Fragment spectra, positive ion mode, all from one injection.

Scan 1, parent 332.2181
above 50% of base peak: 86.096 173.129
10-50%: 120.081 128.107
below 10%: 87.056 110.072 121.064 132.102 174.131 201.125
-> Tentatively Ser-Ile-Leu, CCC(C)C(NC(=O)C(N)CO)C(=O)NC(CC(C)C)C(=O)O or a related isomer (C15H29N3O5, [M+H]+). Class: Carboxylic acids and derivatives. Observed at 3.4 min.
Assigned peaks: 173.129: C8H17N2O2+; 132.102: C6H14NO2+; 128.107: C7H14NO+; 121.064: C8H9O+; 120.081: C8H10N+; 110.072: C5H8N3+; 86.096: C5H12N+
Possible structures for C15H29N3O5 [M+H]+ (probability): 0.16 Ser-Ile-Ile, CCC(C)C(NC(=O)C(NC(=O)C(N)CO)C(C)CC)C(=O)O; 0.10 Ser-Ile-Leu, CCC(C)C(NC(=O)C(N)CO)C(=O)NC(CC(C)C)C(=O)O; 0.04 Ser-Leu-Leu, CC(C)CC(NC(=O)C(CC(C)C)NC(=O)C(N)CO)C(=O)O; 0.04 Ser-Leu-Ile, CCC(C)C(NC(=O)C(CC(C)C)NC(=O)C(N)CO)C(=O)O; 0.66 none of these

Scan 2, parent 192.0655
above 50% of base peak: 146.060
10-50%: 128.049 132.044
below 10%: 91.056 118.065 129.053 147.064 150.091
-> Likely (2-oxo-2,3-dihydro-1H-indol-3-yl)acetic acid, O=C(O)CC1C(O)=Nc2ccccc21 (C10H9NO3, [M+H]+). Class: Indoles and derivatives. Observed at 3.2 min.
Assigned peaks: 146.060: C9H8NO+ (CH2O2 lost); 132.044: C8H6NO+ (C2H4O2 lost); 128.049: C9H6N+ (CH2O2 + H2O lost); 118.065: C8H8N+ (C2H2O3 lost)
Possible structures for C10H9NO3 [M+H]+ (probability): 0.88 (2-oxo-2,3-dihydro-1H-indol-3-yl)acetic acid, O=C(O)CC1C(O)=Nc2ccccc21; 0.12 none of these

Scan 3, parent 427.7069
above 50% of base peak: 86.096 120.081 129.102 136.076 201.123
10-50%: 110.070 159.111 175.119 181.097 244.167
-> Low-mass fragments fit 136.076 C8H10NO+, 120.081 C8H10N+, 110.070 C5H8N3+, 86.096 C5H12N+. Often a marker: 136.076 (tyrosine immonium), 120.081 (phenylalanine immonium), 110.070 (histidine immonium); isomers are possible. Observed at 3.1 min.

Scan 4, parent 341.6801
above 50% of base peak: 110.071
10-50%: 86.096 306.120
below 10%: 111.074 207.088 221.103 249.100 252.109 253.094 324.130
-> Low-mass fragments fit 110.071 C5H8N3+, 86.096 C5H12N+. Often a marker: 110.071 (histidine immonium), 86.096 (leucine or isoleucine immonium); isomers are possible. Observed at 2.9 min.

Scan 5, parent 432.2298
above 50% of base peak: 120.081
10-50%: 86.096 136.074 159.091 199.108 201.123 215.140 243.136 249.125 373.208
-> Low-mass fragments fit 120.081 C8H10N+, 86.096 C5H12N+. Often a marker: 120.081 (phenylalanine immonium), 86.096 (leucine or isoleucine immonium); isomers are possible. Observed at 3.3 min.

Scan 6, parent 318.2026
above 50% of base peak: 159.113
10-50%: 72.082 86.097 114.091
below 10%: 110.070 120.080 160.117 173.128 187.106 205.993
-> Tentatively Ser-Val-Leu, CC(C)CC(NC(=O)C(NC(=O)C(N)CO)C(C)C)C(=O)O or a related isomer (C14H27N3O5, [M+H]+). Observed at 3.0 min.
Assigned peaks: 173.128: C8H17N2O2+; 159.113: C7H15N2O2+; 120.080: C8H10N+; 114.091: C6H12NO+; 110.070: C5H8N3+; 86.097: C5H12N+
Possible structures for C14H27N3O5 [M+H]+ (probability): 0.20 Ser-Val-Ile, CCC(C)C(NC(=O)C(NC(=O)C(N)CO)C(C)C)C(=O)O; 0.15 Ser-Val-Leu, CC(C)CC(NC(=O)C(NC(=O)C(N)CO)C(C)C)C(=O)O; 0.07 Ser-Leu-Val, CC(C)CC(NC(=O)C(N)CO)C(=O)NC(C(=O)O)C(C)C; 0.58 none of these

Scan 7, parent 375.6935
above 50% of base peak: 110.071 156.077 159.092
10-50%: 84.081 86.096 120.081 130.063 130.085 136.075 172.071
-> Low-mass fragments fit 159.092 C10H11N2+, 156.077 C6H10N3O2+, 120.081 C8H10N+, 110.071 C5H8N3+, 86.096 C5H12N+, 84.081 C5H10N+. Often a marker: 159.092 (tryptophan immonium), 120.081 (phenylalanine immonium), 110.071 (histidine immonium); isomers are possible. Observed at 2.9 min.

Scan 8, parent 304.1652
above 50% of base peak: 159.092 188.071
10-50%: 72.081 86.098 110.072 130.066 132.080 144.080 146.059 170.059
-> Tentatively Val-trp, CC(C)C(N)C(=O)NC(Cc1c[nH]c2ccccc12)C(=O)O or a related isomer (C16H21N3O3, [M+H]+). Class: Carboxylic acids and derivatives. A better scan would help confirm this. Observed at 3.2 min.
Assigned peaks: 188.071: C11H10NO2+; 170.059: C11H8NO+; 159.092: C10H11N2+; 146.059: C9H8NO+; 144.080: C10H10N+; 132.080: C9H10N+; 110.072: C5H8N3+; 72.081: C4H10N+
Possible structures for C16H21N3O3 [M+H]+ (probability): 0.25 Val-trp, CC(C)C(N)C(=O)NC(Cc1c[nH]c2ccccc12)C(=O)O; 0.04 2-(2-aminopentanoylamino)-3-(1H-indol-3-yl)propanoic acid, CCCC(N)C(=O)NC(Cc1c[nH]c2ccccc12)C(=O)O; 0.03 tryptophylvaline, CC(C)C(NC(=O)C(N)Cc1c[nH]c2ccccc12)C(=O)O; 0.68 none of these

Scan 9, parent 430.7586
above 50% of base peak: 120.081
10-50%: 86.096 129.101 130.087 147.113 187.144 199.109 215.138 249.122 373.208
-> Low-mass fragments fit 147.113 C6H15N2O2+, 130.087 C6H12NO2+, 120.081 C8H10N+, 86.096 C5H12N+. Often a marker: 120.081 (phenylalanine immonium), 86.096 (leucine or isoleucine immonium); isomers are possible. Observed at 3.3 min.

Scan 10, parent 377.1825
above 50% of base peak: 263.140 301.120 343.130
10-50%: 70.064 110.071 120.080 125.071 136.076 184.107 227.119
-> Tentative composition C18H25N4O5+. Observed at 3.1 min.

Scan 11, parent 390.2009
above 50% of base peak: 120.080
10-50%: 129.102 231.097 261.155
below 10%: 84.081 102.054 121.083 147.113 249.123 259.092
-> Low-mass fragments fit 147.113 C6H15N2O2+, 120.080 C8H10N+, 84.081 C5H10N+. Often a marker: 120.080 (phenylalanine immonium); isomers are possible. Observed at 2.9 min.

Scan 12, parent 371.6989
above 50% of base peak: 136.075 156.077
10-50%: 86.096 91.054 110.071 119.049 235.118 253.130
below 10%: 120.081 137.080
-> Low-mass fragments fit 156.077 C6H10N3O2+, 120.081 C8H10N+, 110.071 C5H8N3+, 91.054 C7H7+. Often a marker: 110.071 (histidine immonium); isomers are possible. Observed at 3.1 min.

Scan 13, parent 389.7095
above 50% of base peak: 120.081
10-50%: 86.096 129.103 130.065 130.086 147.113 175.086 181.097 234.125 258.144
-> Low-mass fragments fit 147.113 C6H15N2O2+, 130.086 C6H12NO2+, 130.065 C9H8N+, 129.103 C6H13N2O+, 120.081 C8H10N+, 86.096 C5H12N+. Often a marker: 130.065 (indole methylene), 120.081 (phenylalanine immonium), 86.096 (leucine or isoleucine immonium); isomers are possible. Observed at 3.1 min.

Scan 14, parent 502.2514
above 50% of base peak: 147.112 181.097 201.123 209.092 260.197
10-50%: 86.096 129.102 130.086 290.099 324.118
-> Tentative composition C21H36N5O9+. This spectrum alone may not be enough to confirm it. Observed at 3.2 min.
Assigned peaks: 324.118: C14H18N3O6+; 260.197: C12H26N3O3+; 209.092: C10H13N2O3+; 201.123: C9H17N2O3+; 181.097: C9H13N2O2+; 147.112: C6H15N2O2+; 130.086: C6H12NO2+; 129.102: C6H13N2O+; 86.096: C5H12N+

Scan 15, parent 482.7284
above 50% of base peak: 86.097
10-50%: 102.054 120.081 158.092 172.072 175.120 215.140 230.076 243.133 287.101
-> Low-mass fragments fit 158.092 C6H12N3O2+, 120.081 C8H10N+, 86.097 C5H12N+. Often a marker: 120.081 (phenylalanine immonium), 86.097 (leucine or isoleucine immonium); isomers are possible. Observed at 2.9 min.

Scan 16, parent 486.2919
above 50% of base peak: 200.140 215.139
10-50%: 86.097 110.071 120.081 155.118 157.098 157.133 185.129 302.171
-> Likely formula C22H39N5O7 ([M+H]+, ion C22H40N5O7+). Class: Polypeptides. Observed at 3.2 min.
Assigned peaks: 302.171: C13H24N3O5+; 215.139: C10H19N2O3+; 200.140: C9H18N3O2+; 185.129: C9H17N2O2+; 157.133: C8H17N2O+; 155.118: C8H15N2O+; 120.081: C8H10N+; 110.071: C5H8N3+; 86.097: C5H12N+

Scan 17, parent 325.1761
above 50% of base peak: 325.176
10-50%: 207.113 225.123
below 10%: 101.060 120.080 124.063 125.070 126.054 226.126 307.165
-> Tentative composition C16H25N2O5+. A better scan would help confirm this. Observed at 3.2 min.
Assigned peaks: 325.176: precursor; 307.165: C16H23N2O4+ (H2O lost); 225.123: C11H17N2O3+; 207.113: C11H15N2O2+; 126.054: C6H8NO2+; 120.080: C8H10N+; 101.060: C5H9O2+

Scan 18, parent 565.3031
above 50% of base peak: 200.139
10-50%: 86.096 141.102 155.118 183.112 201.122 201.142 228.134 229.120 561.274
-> Low-mass fragments fit 155.118 C8H15N2O+, 141.102 C7H13N2O+, 86.096 C5H12N+. Often a marker: 86.096 (leucine or isoleucine immonium); isomers are possible. Observed at 3.5 min.

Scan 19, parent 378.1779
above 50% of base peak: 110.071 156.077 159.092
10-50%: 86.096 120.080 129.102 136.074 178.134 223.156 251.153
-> Low-mass fragments fit 159.092 C10H11N2+, 156.077 C6H10N3O2+, 120.080 C8H10N+, 110.071 C5H8N3+, 86.096 C5H12N+. Often a marker: 159.092 (tryptophan immonium), 110.071 (histidine immonium), 86.096 (leucine or isoleucine immonium); isomers are possible. Formula candidates: C17H24N5O5+ 0.09. Observed at 3.0 min.

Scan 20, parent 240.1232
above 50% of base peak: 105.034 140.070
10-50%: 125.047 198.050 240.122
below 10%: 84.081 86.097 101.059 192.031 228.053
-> Tentative composition C12H18NO4+. Observed at 2.8 min.
Assigned peaks: 240.122: precursor; 140.070: C7H10NO2+; 125.047: C6H7NO2+•; 105.034: C7H5O+; 101.059: C5H9O2+; 86.097: C5H12N+; 84.081: C5H10N+

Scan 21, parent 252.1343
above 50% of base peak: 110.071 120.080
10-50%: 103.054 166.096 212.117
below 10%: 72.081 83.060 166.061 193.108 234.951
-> Low-mass fragments fit 120.080 C8H10N+, 110.071 C5H8N3+, 103.054 C8H7+, 83.060 C4H7N2+, 72.081 C4H10N+. Often a marker: 120.080 (phenylalanine immonium), 110.071 (histidine immonium); isomers are possible. Formula candidates: C12H18N3O3+ 0.46. Observed at 2.9 min.

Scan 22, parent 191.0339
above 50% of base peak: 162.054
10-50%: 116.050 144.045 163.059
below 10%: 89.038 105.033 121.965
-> Composition C10H7O4+; not identified further. This ion alone may not settle the call. Some main peaks are unassigned, so the spectrum may be mixed. Observed at 2.8 min.

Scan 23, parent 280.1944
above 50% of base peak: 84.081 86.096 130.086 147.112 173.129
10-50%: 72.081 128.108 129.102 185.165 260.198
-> Low-mass fragments fit 86.096 C5H12N+, 72.081 C4H10N+. Often a marker: 86.096 (leucine or isoleucine immonium); isomers are possible. Observed at 3.1 min.

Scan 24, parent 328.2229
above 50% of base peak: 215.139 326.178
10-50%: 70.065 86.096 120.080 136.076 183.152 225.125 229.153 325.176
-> Composition C16H30N3O4+; not identified further. A better scan would help confirm this. Observed at 3.1 min.

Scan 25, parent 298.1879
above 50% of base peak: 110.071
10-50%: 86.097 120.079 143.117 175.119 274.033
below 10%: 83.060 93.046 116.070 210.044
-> Low-mass fragments fit 110.071 C5H8N3+, 86.097 C5H12N+, 83.060 C4H7N2+. Often a marker: 110.071 (histidine immonium), 86.097 (leucine or isoleucine immonium); isomers are possible. Formula candidates: C13H24N5O3+ 0.19. Observed at 2.8 min.

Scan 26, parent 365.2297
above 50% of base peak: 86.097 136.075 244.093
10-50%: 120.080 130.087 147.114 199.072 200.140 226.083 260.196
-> Low-mass fragments fit 86.097 C5H12N+. Often a marker: 86.097 (leucine or isoleucine immonium); isomers are possible. Observed at 3.2 min.

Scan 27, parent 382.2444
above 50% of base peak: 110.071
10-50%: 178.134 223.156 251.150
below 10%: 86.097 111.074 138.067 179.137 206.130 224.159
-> Tentatively CCC(C)C(NC(=O)C(NC(=O)C(N)Cc1cnc[nH]1)C(C)CC)C(=O)O or a related isomer (C18H31N5O4, [M+H]+). Class: Polypeptides. Observed at 2.9 min.
Assigned peaks: 251.150: C12H19N4O2+; 223.156: C11H19N4O+; 178.134: C10H16N3+; 110.071: C5H8N3+; 86.097: C5H12N+
Possible structures for C18H31N5O4 [M+H]+ (probability): 0.16 CC(C)CC(NC(=O)C(CC(C)C)NC(=O)C(N)Cc1cnc[nH]1)C(=O)O; 0.08 CCC(C)C(NC(=O)C(CC(C)C)NC(=O)C(N)Cc1cnc[nH]1)C(=O)O; 0.08 CCC(C)C(NC(=O)C(NC(=O)C(N)Cc1cnc[nH]1)C(C)CC)C(=O)O; 0.06 CCC(C)C(NC(=O)C(N)Cc1cnc[nH]1)C(=O)NC(CC(C)C)C(=O)O; 0.62 none of these

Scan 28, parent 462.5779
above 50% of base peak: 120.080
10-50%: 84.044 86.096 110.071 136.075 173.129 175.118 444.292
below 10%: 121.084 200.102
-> Low-mass fragments fit 120.080 C8H10N+, 110.071 C5H8N3+, 86.096 C5H12N+, 84.044 C4H6NO+. Often a marker: 120.080 (phenylalanine immonium), 110.071 (histidine immonium); isomers are possible. Observed at 3.3 min.

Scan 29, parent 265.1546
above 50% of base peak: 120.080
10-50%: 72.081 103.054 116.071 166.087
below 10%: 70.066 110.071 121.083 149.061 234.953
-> Likely formula C14H20N2O3 ([M+H]+, ion C14H21N2O3+). Class: Carboxylic acids and derivatives. Observed at 3.0 min.
Assigned peaks: 166.087: C9H12NO2+ (C5H9NO lost); 120.080: C8H10N+; 116.071: C5H10NO2+; 103.054: C8H7+; 72.081: C4H10N+
Possible structures for C14H20N2O3 [M+H]+ (probability): 0.10 Valylphenylalanine, CC(C)C(N)C(=O)NC(Cc1ccccc1)C(=O)O; 0.90 none of these

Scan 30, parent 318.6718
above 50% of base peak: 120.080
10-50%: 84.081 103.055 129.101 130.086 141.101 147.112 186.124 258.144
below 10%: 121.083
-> Low-mass fragments fit 103.055 C8H7+, 84.081 C5H10N+. Observed at 2.9 min.

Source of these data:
Organism or sample type: Mus musculus
Acquired on: maXis
Preparation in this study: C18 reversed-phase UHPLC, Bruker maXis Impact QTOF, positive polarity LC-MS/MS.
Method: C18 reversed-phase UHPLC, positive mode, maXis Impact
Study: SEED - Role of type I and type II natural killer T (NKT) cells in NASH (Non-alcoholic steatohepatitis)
Tags: metabolomics, Non-alcoholic steatohepatitis
